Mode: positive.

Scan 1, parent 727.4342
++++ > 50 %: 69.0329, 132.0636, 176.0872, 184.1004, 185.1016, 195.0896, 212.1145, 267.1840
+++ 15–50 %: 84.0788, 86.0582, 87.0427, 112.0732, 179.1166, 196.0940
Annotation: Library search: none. No formula scored well. Fragments with one fitting formula: 132.0636 C5H10NO3+, 87.0427 C4H7O2+, 86.0582 C4H8NO+. RT 1.7 min.

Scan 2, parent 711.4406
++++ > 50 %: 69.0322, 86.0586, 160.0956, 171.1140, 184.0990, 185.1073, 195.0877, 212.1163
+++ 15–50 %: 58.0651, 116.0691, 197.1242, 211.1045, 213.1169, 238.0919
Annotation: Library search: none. No formula scored well. Fragments with one fitting formula: 116.0691 C5H10NO2+, 86.0586 C4H8NO+, 58.0651 C3H8N+. RT 1.8 min.

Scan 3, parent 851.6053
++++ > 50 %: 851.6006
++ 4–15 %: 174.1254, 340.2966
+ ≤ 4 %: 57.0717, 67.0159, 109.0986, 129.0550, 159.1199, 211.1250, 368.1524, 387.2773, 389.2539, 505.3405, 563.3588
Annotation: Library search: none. No formula scored well. RT 2.9 min.

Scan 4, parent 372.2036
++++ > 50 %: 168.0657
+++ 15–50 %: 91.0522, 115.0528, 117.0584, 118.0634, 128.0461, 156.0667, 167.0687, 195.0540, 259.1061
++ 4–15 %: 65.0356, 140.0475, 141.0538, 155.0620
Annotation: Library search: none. Formula candidates: C17H31N3O4P+, score 0.09. RT 1.7 min.

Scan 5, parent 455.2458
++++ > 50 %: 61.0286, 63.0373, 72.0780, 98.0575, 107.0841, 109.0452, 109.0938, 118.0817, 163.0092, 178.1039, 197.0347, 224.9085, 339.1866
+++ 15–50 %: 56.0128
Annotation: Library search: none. No formula scored well. Fragments with one fitting formula: 61.0286 C2H5O2+, 56.0128 C2H2NO+. RT 0.5 min.

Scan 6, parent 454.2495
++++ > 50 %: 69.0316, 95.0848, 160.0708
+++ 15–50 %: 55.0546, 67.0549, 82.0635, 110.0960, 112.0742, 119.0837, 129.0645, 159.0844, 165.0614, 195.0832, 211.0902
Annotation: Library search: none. No formula scored well. Fragments with one fitting formula: 67.0549 C5H7+, 55.0546 C4H7+. RT 1.1 min.

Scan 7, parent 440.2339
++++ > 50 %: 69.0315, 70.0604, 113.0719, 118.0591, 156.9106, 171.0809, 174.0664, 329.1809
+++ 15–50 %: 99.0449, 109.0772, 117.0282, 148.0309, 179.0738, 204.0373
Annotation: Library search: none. No formula scored well. Fragments with one fitting formula: 113.0719 C5H9N2O+, 109.0772 C6H9N2+, 99.0449 C5H7O2+. RT 1.0 min.

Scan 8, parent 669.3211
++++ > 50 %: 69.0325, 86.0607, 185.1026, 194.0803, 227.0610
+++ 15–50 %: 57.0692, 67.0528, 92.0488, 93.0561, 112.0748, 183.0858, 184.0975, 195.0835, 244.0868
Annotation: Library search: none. No formula scored well. Fragments with one fitting formula: 86.0607 C4H8NO+, 57.0692 C4H9+. RT 2.5 min.

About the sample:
Sample origin: Antarctic bacteria
Acquired on: Agilent QTOF
Medium: M2
Title: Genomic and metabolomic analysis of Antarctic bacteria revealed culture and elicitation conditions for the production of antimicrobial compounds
Keywords: Metabolome, Antarctic, Bacteria
